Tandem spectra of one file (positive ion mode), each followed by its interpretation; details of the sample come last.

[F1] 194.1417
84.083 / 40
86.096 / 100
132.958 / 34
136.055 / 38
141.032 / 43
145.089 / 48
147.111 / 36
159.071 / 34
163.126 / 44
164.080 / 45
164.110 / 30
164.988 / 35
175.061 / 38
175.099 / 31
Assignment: By mass alone: 86.096 C5H12N+. Formula: undetermined. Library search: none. tR 88 s.

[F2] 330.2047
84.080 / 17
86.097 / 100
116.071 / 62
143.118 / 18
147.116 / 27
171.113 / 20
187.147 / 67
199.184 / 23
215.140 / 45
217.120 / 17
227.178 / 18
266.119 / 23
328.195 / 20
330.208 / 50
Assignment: By mass alone: 116.071 C5H10NO2+, 86.097 C5H12N+. Formula: undetermined. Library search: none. tR 121 s.

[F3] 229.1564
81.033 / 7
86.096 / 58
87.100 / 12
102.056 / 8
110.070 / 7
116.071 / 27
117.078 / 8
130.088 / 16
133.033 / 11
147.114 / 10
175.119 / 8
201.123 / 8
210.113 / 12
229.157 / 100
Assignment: C11H21N2O3+; most likely C11H20N2O3 as [M+H]+. No structure assigned. tR 97 s.

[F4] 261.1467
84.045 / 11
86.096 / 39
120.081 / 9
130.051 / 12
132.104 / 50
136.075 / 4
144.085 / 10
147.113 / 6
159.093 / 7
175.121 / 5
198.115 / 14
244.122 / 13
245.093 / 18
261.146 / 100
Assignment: [M+H]+ of C11H20N2O5; probably gamma-Glutamylleucine, CC(C)CC(NC(=O)CCC(N)C(=O)O)C(=O)O or a near isomer. Likely class: Carboxylic acids and derivatives. Estimated probability 0.74. tR 116 s.
Structure candidates for C11H20N2O5 [M+H]+, most likely first: gamma-Glutamylleucine, CC(C)CC(NC(=O)CCC(N)C(=O)O)C(=O)O 0.35 | gamma-Glu-Ile, CCC(C)C(NC(=O)CCC(N)C(=O)O)C(=O)O 0.22 | 2-[[(4S)-4-amino-4-carboxybutanoyl]amino]hexanoic acid, CCCCC(NC(=O)CCC(N)C(=O)O)C(=O)O 0.06 | other 0.37
Peaks: 261.146: precursor | 198.115: C10H16NO3+ | 159.093: C10H11N2+ | 147.113: C6H15N2O2+ | 136.075: C8H10NO+ | 132.104: C6H14NO2+ | 130.051: C5H8NO3+ | 120.081: C8H10N+ | 86.096: C5H12N+ | 84.045: C4H6NO+

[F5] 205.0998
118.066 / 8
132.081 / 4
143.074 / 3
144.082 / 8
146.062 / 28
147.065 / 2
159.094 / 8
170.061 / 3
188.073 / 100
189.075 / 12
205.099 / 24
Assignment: Likely Tryptophan, NC(Cc1c[nH]c2ccccc12)C(=O)O (C11H12N2O2, [M+H]+). Likely class: Indoles and derivatives. Estimated probability 0.84. tR 104 s.
Structure candidates for C11H12N2O2 [M+H]+, most likely first: Tryptophan, NC(Cc1c[nH]c2ccccc12)C(=O)O 0.84 | other 0.16
Peaks: 205.099: precursor | 188.073: C11H10NO2+ | 146.062: C9H8NO+ | 144.082: C10H10N+ | 118.066: C8H8N+

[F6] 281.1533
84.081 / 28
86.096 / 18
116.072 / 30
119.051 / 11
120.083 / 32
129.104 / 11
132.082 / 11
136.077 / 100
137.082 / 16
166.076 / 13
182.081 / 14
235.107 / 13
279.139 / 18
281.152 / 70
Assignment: By mass alone: 132.082 C9H10N+, 116.072 C5H10NO2+, 86.096 C5H12N+, 84.081 C5H10N+. Formula: undetermined. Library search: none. tR 105 s.

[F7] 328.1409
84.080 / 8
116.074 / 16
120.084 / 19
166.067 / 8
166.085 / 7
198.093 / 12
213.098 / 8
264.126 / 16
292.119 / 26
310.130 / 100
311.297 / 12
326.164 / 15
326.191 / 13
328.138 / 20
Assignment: C15H22NO7+; most likely C15H21NO7 as [M+H]+. No structure assigned. Estimated probability 0.83. tR 94 s.
Peaks: 328.138: precursor | 310.130: C15H20NO6+ | 292.119: C15H18NO5+ | 264.126: C14H18NO4+ | 213.098: C7H17O7+ | 198.093: C13H12NO+ | 166.067: C12H8N+

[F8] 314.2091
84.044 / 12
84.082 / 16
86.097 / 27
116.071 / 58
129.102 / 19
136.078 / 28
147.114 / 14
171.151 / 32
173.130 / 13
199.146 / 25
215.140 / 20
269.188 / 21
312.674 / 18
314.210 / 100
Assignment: C15H28N3O4+; most likely C15H27N3O4 as [M+H]+. No structure assigned. Estimated probability 0.80. tR 117 s.
Peaks: 314.210: precursor | 269.188: C14H25N2O3+ | 215.140: C10H19N2O3+ | 199.146: C10H19N2O2+ | 173.130: C8H17N2O2+ | 171.151: C9H19N2O+ | 147.114: C6H15N2O2+ | 129.102: C6H13N2O+ | 116.071: C5H10NO2+ | 86.097: C5H12N+ | 84.082: C5H10N+ | 84.044: C4H6NO+

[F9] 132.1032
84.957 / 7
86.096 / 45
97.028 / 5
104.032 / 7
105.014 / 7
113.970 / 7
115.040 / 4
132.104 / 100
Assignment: Tentative composition C6H14NO2+. A better scan would help confirm this. tR 90 s.

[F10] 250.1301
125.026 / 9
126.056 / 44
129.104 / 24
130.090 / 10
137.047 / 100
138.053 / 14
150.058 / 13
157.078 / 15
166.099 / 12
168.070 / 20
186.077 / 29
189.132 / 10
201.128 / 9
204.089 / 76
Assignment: [M+H]+ of C10H19NO6; best candidate, uncertain: CCOC1OC(CO)C(O)C(O)C1NC(C)=O. Likely class: Organooxygen compounds. A better scan would help confirm this. Estimated probability 0.55. tR 92 s.
Structure candidates for C10H19NO6 [M+H]+, most likely first: CCOC1OC(CO)C(O)C(O)C1NC(C)=O 0.55 | other 0.45
Peaks: 204.089: C8H14NO5+ | 186.077: C8H12NO4+ | 126.056: C6H8NO2+

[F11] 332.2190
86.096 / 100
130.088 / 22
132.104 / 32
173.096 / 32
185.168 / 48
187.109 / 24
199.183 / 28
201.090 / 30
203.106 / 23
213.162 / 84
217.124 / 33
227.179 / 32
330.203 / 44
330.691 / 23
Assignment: Tentative composition C15H30N3O5+. Estimated probability 0.59. tR 115 s.
Structure candidates for C15H29N3O5 [M+H]+, most likely first: Leu-Ser-Leu, CC(C)CC(N)C(=O)NC(CO)C(=O)NC(CC(C)C)C(=O)O 0.05 | Ile-Leu-Ser, CCC(C)C(N)C(=O)NC(CC(C)C)C(=O)NC(CO)C(=O)O 0.04 | Leu-Val-Thr, CC(C)CC(N)C(=O)NC(C(=O)NC(C(=O)O)C(C)O)C(C)C 0.04 | Ser-Ile-Ile, CCC(C)C(NC(=O)C(NC(=O)C(N)CO)C(C)CC)C(=O)O 0.03 | other 0.84
Peaks: 217.124: C14H17O2+ | 213.162: C11H21N2O2+ | 187.109: C8H15N2O3+ | 132.104: C6H14NO2+ | 86.096: C5H12N+

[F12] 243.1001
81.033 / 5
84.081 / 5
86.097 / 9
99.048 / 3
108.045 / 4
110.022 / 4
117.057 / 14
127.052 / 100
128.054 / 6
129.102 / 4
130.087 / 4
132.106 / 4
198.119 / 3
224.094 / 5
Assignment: Likely Thymidine, Cc1cn(C2CC(O)C(CO)O2)c(=O)[nH]c1=O (C10H14N2O5, [M+H]+). Likely class: Pyrimidine nucleosides. Estimated probability 0.71. tR 100 s.
Structure candidates for C10H14N2O5 [M+H]+, most likely first: Thymidine, Cc1cn(C2CC(O)C(CO)O2)c(=O)[nH]c1=O 0.71 | other 0.29
Peaks: 127.052: C5H7N2O2+ | 86.097: C5H12N+ | 84.081: C5H10N+ | 81.033: C5H5O+

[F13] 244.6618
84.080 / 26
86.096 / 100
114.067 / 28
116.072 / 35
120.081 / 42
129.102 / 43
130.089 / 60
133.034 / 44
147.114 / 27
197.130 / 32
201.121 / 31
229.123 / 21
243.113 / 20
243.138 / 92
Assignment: Formula: undetermined. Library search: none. tR 111 s.

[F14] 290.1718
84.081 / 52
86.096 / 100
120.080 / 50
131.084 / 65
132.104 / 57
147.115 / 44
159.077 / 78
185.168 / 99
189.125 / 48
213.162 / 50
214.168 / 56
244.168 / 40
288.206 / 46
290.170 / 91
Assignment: Neutral losses: CH2O2 to 244.168. By mass alone: 132.104 C6H14NO2+, 86.096 C5H12N+, 84.081 C5H10N+. Formula: undetermined. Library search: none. tR 109 s.

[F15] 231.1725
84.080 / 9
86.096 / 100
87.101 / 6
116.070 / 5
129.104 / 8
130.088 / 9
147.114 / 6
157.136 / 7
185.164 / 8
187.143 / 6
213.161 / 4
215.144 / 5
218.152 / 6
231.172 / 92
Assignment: C11H23N2O3+; most likely C11H22N2O3 as [M+H]+. No structure assigned. Estimated probability 0.97. tR 106 s.
Structure candidates for C11H22N2O3 [M+H]+, most likely first: CCCCNCC(=O)NC(C(=O)O)C(C)C 0.06 | Leucylvaline, CC(C)CC(N)C(=O)NC(C(=O)O)C(C)C 0.04 | other 0.90
Peaks: 231.172: precursor | 147.114: C6H15N2O2+ | 130.088: C6H12NO2+ | 116.070: C5H10NO2+ | 86.096: C5H12N+ | 84.080: C5H10N+

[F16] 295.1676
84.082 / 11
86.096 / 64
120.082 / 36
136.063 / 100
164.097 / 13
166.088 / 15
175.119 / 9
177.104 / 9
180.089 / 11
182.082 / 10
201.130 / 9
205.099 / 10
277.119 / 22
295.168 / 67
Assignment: Tentatively H-Leu-Tyr-OH, CC(C)CC(N)C(=O)NC(Cc1ccc(O)cc1)C(=O)O or a related isomer (C15H22N2O4, [M+H]+). Likely class: Carboxylic acids and derivatives. A better scan would help confirm this. Estimated probability 0.70. tR 117 s.
Structure candidates for C15H22N2O4 [M+H]+, most likely first: H-Leu-Tyr-OH, CC(C)CC(N)C(=O)NC(Cc1ccc(O)cc1)C(=O)O 0.27 | Ile-Tyr, CCC(C)C(N)C(=O)NC(Cc1ccc(O)cc1)C(=O)O 0.09 | other 0.64
Peaks: 295.168: precursor | 205.099: C11H13N2O2+ | 182.082: C9H12NO3+ | 177.104: C10H13N2O+ | 166.088: C9H12NO2+ | 120.082: C8H10N+ | 86.096: C5H12N+ | 84.082: C5H10N+

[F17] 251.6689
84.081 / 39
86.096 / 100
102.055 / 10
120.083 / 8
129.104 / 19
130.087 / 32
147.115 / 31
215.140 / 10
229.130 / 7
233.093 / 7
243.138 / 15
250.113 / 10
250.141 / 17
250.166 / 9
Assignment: Formula: undetermined. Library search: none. tR 122 s.

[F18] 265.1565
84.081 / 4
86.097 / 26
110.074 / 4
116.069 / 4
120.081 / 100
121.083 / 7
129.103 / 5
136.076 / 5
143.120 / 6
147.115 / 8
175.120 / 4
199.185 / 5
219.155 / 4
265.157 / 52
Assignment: [M+H]+ of C14H20N2O3; probably Phenylalanylvaline, CC(C)C(NC(=O)C(N)Cc1ccccc1)C(=O)O or a near isomer. Likely class: Carboxylic acids and derivatives. Estimated probability 0.84. tR 123 s.
Structure candidates for C14H20N2O3 [M+H]+, most likely first: Phenylalanylvaline, CC(C)C(NC(=O)C(N)Cc1ccccc1)C(=O)O 0.84 | other 0.16
Peaks: 265.157: precursor | 143.120: C7H15N2O+ | 136.076: C8H10NO+ | 129.103: C6H13N2O+ | 120.081: C8H10N+ | 86.097: C5H12N+ | 84.081: C5H10N+

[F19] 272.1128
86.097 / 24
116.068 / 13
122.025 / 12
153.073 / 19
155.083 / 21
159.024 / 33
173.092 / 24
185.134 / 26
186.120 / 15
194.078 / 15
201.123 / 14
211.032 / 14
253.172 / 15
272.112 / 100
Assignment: Tentative composition C10H19NNaO6+. This ion alone may not settle the call. tR 89 s.

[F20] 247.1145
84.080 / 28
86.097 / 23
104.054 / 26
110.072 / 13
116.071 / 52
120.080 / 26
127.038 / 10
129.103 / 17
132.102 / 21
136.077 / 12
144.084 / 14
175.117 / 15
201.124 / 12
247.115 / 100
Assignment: By mass alone: 84.080 C5H10N+. Formula: undetermined. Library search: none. tR 108 s.

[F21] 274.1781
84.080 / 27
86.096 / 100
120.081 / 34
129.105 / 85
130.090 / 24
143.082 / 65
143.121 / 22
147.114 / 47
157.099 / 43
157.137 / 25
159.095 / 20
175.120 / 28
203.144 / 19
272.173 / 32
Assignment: By mass alone: 120.081 C8H10N+, 86.096 C5H12N+, 84.080 C5H10N+. Formula: undetermined. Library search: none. tR 115 s.

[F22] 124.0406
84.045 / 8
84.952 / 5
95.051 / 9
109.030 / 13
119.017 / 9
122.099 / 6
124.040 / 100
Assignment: Tentative composition C6H6NO2+. A better scan would help confirm this. tR 95 s.

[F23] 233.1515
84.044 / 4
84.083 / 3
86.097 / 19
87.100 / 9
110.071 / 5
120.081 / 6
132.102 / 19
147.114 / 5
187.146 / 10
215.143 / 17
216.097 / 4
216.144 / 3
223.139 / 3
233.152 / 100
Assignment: C10H21N2O4+; most likely C10H20N2O4 as [M+H]+. No structure assigned. Likely class: Carboxylic acids and derivatives. Estimated probability 0.82. tR 98 s.
Peaks: 233.152: precursor | 187.146: C9H19N2O2+ | 147.114: C6H15N2O2+ | 132.102: C6H14NO2+ | 120.081: C8H10N+ | 86.097: C5H12N+ | 84.044: C4H6NO+

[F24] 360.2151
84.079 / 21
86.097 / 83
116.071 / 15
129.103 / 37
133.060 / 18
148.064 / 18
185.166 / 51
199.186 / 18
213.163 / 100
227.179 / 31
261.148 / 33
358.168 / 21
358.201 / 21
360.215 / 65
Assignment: Tentative composition C16H30N3O6+. Estimated probability 0.58. tR 110 s.
Structure candidates for C16H29N3O6 [M+H]+, most likely first: Leu-Val-Glu, CC(C)CC(N)C(=O)NC(C(=O)NC(CCC(=O)O)C(=O)O)C(C)C 0.14 | Val-Leu-Glu, CC(C)CC(NC(=O)C(N)C(C)C)C(=O)NC(CCC(=O)O)C(=O)O 0.10 | Ile-Val-Glu, CCC(C)C(N)C(=O)NC(C(=O)NC(CCC(=O)O)C(=O)O)C(C)C 0.06 | Val-Ile-Glu, CCC(C)C(NC(=O)C(N)C(C)C)C(=O)NC(CCC(=O)O)C(=O)O 0.04 | other 0.66
Peaks: 360.215: precursor | 185.166: C10H21N2O+ | 133.060: C4H9N2O3+ | 129.103: C6H13N2O+ | 116.071: C5H10NO2+ | 86.097: C5H12N+

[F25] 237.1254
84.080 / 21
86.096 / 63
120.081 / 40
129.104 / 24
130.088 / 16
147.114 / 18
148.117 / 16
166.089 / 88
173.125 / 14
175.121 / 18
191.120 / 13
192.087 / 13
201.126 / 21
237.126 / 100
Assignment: C12H17N2O3+; most likely C12H16N2O3 as [M+H]+. No structure assigned. Likely class: Carboxylic acids and derivatives. Estimated probability 0.82. tR 109 s.
Structure candidates for C12H16N2O3 [M+H]+, most likely first: Ala-phe, CC(N)C(=O)NC(Cc1ccccc1)C(=O)O 0.20 | beta-Ala-Phe, NCCC(=O)NC(Cc1ccccc1)C(=O)O 0.06 | other 0.74
Peaks: 237.126: precursor | 191.120: C11H15N2O+ | 166.089: C9H12NO2+ | 130.088: C6H12NO2+ | 129.104: C6H13N2O+ | 120.081: C8H10N+ | 86.096: C5H12N+ | 84.080: C5H10N+

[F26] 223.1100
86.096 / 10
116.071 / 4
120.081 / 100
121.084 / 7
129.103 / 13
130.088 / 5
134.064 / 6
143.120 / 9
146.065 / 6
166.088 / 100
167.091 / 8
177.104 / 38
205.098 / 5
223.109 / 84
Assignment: [M+H]+ of C11H14N2O3; probably Glycyl-phenylalanine, NCC(=O)NC(Cc1ccccc1)C(=O)O or a near isomer. Likely class: Carboxylic acids and derivatives. Estimated probability 0.89. tR 109 s.
Structure candidates for C11H14N2O3 [M+H]+, most likely first: Glycyl-phenylalanine, NCC(=O)NC(Cc1ccccc1)C(=O)O 0.89 | other 0.11
Peaks: 223.109: precursor | 205.098: C11H13N2O2+ | 177.104: C10H13N2O+ | 166.088: C9H12NO2+ | 130.088: C6H12NO2+ | 120.081: C8H10N+ | 116.071: C5H10NO2+ | 86.096: C5H12N+

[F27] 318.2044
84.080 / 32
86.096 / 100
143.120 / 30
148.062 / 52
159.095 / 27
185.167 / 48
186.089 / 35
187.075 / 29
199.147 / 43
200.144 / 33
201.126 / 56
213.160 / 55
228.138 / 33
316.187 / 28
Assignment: By mass alone: 143.120 C7H15N2O+, 86.096 C5H12N+. Formula: undetermined. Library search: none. tR 99 s.

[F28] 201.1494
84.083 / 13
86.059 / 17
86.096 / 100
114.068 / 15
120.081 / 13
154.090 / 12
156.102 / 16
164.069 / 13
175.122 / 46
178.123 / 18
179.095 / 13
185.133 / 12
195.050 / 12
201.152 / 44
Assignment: Formula: undetermined. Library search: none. tR 109 s.

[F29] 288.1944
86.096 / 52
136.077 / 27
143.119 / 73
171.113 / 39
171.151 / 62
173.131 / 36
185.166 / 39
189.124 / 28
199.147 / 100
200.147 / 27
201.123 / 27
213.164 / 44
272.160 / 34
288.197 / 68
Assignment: Neutral losses: C2H5NO2 to 213.164. By mass alone: 171.151 C9H19N2O+, 86.096 C5H12N+. Formula: undetermined. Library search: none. tR 98 s.

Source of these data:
Sample origin: Mus musculus
Mass spectrometer: maXis
This injection: antibiotics: none; time: 11 months; material: feces; extract: ethanol-water (9:1); method: reverse phase C18, ESI positive, maXis Impact HD; strain: C57Bl/6; treatment: normal chow diet; health: NASH, adenomas, CD8KO; genotype: Cd8a knockout
Title: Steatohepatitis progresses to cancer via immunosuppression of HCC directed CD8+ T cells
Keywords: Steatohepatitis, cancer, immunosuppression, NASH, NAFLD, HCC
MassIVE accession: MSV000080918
